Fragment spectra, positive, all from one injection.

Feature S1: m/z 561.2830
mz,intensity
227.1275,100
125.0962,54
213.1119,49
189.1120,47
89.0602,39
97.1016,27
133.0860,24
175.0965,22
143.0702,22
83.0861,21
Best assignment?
Candidate ion formulas, none certain: C27H46O10P+ (96% of fragment height). If right, neutral C27H45O10P, [M+H]+. Under C27H46O10P+: peaks explained: 227.1275 C12H19O4+, 213.1119 C11H17O4+, 189.1120 C9H17O4+, 175.0965 C8H15O4+, 143.0702 C7H11O3+, 125.0962 C8H13O+, 97.1016 C7H13+, 89.0602 C4H9O2+, 83.0861 C6H11+. It comes off at 266 s.

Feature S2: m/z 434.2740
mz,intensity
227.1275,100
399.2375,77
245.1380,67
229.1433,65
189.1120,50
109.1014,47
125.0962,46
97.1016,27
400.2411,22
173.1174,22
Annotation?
Ion C21H40NO8+, likely [M+NH4]+ of C21H36O8; structure open. Estimated probability 0.99. It comes off at 260 s.
Peak assignments: 97.1016: C7H13+; 109.1014: C8H13+; 125.0962: C8H13O+; 173.1174: C9H17O3+; 189.1120: C9H17O4+; 227.1275: C12H19O4+; 229.1433: C12H21O4+; 245.1380: C12H21O5+; 399.2375: C21H35O7+ (H2O + NH3 lost)

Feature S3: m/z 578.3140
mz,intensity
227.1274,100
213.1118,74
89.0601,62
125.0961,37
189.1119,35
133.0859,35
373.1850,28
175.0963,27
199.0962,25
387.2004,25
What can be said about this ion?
Best ion formula, uncertain: C27H48NO12+. It comes off at 265 s.
Peak assignments: 89.0601: C4H9O2+; 125.0961: C8H13O+; 175.0963: C8H15O4+; 189.1119: C9H17O4+; 199.0962: C10H15O4+; 213.1118: C11H17O4+; 227.1274: C12H19O4+; 373.1850: C18H29O8+; 387.2004: C19H31O8+

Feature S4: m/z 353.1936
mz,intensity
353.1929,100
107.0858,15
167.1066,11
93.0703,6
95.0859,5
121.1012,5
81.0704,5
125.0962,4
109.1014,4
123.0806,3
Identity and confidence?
Ion C17H30NaO6+, likely [M+Na]+ of C17H30O6; structure open. Another ion of the same compound would help confirm this. Estimated probability 0.88. It comes off at 268 s.
Peak assignments: 81.0704: C6H9+; 93.0703: C7H9+; 95.0859: C7H11+; 107.0858: C8H11+; 109.1014: C8H13+; 121.1012: C9H13+; 123.0806: C8H11O+; 125.0962: C8H13O+; 167.1066: C10H15O2+; 353.1929: precursor

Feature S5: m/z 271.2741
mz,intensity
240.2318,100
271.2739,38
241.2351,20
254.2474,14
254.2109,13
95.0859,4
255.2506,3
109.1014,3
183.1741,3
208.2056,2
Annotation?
Tentatively N-[3-(methylamino)propyl]dodecanamide, CCCCCCCCCCCC(=O)NCCCNC or a related isomer (C16H34N2O, [M+H]+). Estimated probability 0.64. It comes off at 263 s.
Candidates for C16H34N2O [M+H]+, with the chance of each: N-[3-(methylamino)propyl]dodecanamide, CCCCCCCCCCCC(=O)NCCCNC, p=64%; none of these, p=36%
Peak assignments: 95.0859: C7H11+; 240.2318: C15H30NO+ (CH5N lost); 254.2474: C16H32NO+ (NH3 lost); 271.2739: precursor

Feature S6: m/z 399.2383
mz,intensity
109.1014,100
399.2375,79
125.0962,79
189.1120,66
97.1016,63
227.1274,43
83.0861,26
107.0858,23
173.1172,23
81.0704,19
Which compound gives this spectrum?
Ion C21H35O7+, likely [M+H]+ of C21H34O7; structure open. Estimated probability 0.73. It comes off at 260 s.
Peak assignments: 81.0704: C6H9+; 83.0861: C6H11+; 97.1016: C7H13+; 107.0858: C8H11+; 109.1014: C8H13+; 125.0962: C8H13O+; 173.1172: C9H17O3+; 189.1120: C9H17O4+; 227.1274: C12H19O4+; 399.2375: precursor

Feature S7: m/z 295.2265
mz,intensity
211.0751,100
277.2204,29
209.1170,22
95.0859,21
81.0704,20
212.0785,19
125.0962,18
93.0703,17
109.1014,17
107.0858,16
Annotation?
Ion C18H31O3+, likely [M+H]+ of C18H30O3; structure open. Estimated probability 0.97. It comes off at 263 s.
Peak assignments: 81.0704: C6H9+; 93.0703: C7H9+; 95.0859: C7H11+; 107.0858: C8H11+; 109.1014: C8H13+; 125.0962: C8H13O+; 209.1170: C12H17O3+ (C6H14 lost)

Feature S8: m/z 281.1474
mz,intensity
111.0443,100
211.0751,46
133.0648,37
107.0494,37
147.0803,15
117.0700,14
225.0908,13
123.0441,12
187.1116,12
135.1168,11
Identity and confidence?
By mass alone: 111.0443 C6H7O2+. It comes off at 258 s.

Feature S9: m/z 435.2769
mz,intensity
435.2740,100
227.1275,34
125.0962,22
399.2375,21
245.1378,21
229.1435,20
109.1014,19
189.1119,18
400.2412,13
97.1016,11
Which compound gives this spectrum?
Best ion formula, uncertain: C21H40NO8+. What was isolated is the M+1 isotope of that ion. Estimated probability 0.86. It comes off at 259 s.

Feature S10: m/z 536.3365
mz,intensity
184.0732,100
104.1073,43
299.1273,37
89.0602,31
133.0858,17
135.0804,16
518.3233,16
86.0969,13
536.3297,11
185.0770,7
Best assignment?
Tentatively the lipid LPC 18:2;O (C26H50NO8P, [M+H]+). Estimated probability 0.77. It comes off at 263 s.
Peak assignments: 86.0969: C5H12N+; 89.0602: C4H9O2+; 104.1073: C5H14NO+; 135.0804: C9H11O+; 184.0732: C5H15NO4P+; 299.1273: C11H24O7P+; 518.3233: C26H49NO7P+ (H2O lost); 536.3297: precursor

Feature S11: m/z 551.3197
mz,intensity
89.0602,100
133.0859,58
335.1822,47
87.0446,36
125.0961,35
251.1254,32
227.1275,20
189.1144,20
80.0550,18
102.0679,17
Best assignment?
By mass alone: 125.0961 C8H13O+, 89.0602 C4H9O2+, 87.0446 C4H7O2+. Commonly read as 89.0602 (polyethylene glycol unit), though other structures fit. It comes off at 260 s.

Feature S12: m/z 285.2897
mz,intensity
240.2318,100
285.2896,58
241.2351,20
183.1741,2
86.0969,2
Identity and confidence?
[M+H]+ of C17H36N2O; probably N-[3-(Dimethylamino)propyl]dodecanamide, CCCCCCCCCCCC(=O)NCCCN(C)C or a near isomer. Estimated probability 0.90. It comes off at 266 s.
Candidates for C17H36N2O [M+H]+, with the chance of each: N-[3-(Dimethylamino)propyl]dodecanamide, CCCCCCCCCCCC(=O)NCCCN(C)C, p=90%; none of these, p=10%
Peak assignments: 240.2318: C15H30NO+ (C2H7N lost); 285.2896: precursor

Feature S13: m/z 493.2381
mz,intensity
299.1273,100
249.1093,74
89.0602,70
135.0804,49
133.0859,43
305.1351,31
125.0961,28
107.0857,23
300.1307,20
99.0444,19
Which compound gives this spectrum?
Best ion formula, uncertain: C24H38NaO9+. A better scan would help confirm this. Estimated probability 0.63. It comes off at 263 s.
Peak assignments: 89.0602: C4H9O2+; 99.0444: C5H7O2+; 107.0857: C8H11+; 125.0961: C8H13O+; 135.0804: C9H11O+; 249.1093: C12H18NaO4+; 305.1351: C15H22NaO5+

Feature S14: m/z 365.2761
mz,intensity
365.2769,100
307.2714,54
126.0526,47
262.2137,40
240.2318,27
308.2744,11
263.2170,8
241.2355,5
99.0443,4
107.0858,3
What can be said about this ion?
[M+Na]+ of C19H38N2O3; probably Lauramidopropyl betaine, CCCCCCCCCCCC(=O)NCCC[N+](C)(C)CC(=O)[O-] or a near isomer. Estimated probability 0.84. It comes off at 258 s.
Candidates for C19H38N2O3 [M+Na]+, with the chance of each: Lauramidopropyl betaine, CCCCCCCCCCCC(=O)NCCC[N+](C)(C)CC(=O)[O-], p=84%; none of these, p=16%
Peak assignments: 99.0443: C5H7O2+; 107.0858: C8H11+; 126.0526: C4H9NNaO2+; 240.2318: C15H30NO+; 262.2137: C15H29NNaO+; 307.2714: C17H36N2NaO+ (C2H2O2 lost); 365.2769: precursor

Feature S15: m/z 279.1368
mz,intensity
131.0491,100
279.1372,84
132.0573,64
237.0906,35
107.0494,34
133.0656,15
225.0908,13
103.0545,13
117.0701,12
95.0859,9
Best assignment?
Best ion formula, uncertain: C19H19O2+. Estimated probability 0.68. It comes off at 262 s.
Peak assignments: 95.0859: C7H11+; 103.0545: C8H7+; 107.0494: C7H7O+; 117.0701: C9H9+; 131.0491: C9H7O+; 132.0573: C9H8O+•; 133.0656: C9H9O+; 225.0908: C15H13O2+ (C4H6 lost); 237.0906: C16H13O2+ (C3H6 lost); 279.1372: precursor

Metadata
Listed for the study as a whole: Homo sapiens, environmental samples
MS platform: Orbitrap (Q-Exactive)
Preparation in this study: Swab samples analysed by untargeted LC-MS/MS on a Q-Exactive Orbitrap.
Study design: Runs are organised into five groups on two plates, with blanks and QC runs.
Material: swab
